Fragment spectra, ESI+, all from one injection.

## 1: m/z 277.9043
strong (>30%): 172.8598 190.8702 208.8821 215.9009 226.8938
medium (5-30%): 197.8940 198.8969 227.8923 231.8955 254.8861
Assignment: Reads as inorganic or metal-containing ion. Retention 744 s.

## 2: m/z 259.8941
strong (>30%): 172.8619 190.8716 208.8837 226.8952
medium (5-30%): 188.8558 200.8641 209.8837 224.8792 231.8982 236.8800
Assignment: Reads as inorganic or metal-containing ion. Retention 734 s.

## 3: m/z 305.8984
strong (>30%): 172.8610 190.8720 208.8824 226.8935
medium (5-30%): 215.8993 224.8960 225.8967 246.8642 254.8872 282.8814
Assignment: Reads as inorganic or metal-containing ion. Retention 739 s.

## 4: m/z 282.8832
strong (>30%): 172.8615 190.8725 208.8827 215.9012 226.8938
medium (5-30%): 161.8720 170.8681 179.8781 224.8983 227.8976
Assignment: Reads as inorganic or metal-containing ion. Retention 747 s.

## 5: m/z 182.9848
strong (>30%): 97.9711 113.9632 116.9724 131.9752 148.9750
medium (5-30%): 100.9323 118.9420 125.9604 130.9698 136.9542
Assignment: Reads as inorganic or metal-containing ion. Retention 742 s.

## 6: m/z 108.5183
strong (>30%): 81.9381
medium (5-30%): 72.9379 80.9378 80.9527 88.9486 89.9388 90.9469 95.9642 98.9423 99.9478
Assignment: Reads as inorganic or metal-containing ion. Retention 749 s.

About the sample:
Sample origin: Mus musculus
MS platform: impact
Study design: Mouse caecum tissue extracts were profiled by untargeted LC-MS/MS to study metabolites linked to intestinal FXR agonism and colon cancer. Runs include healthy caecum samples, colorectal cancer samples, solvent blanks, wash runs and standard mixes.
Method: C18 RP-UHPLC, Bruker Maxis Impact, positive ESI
Material: caecum tissue
Health: healthy
Extract: methanol-water (1:1)
Title: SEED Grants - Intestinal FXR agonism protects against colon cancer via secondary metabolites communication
Keywords: SEED Grants, Mouse, GNPS, Metabolomics
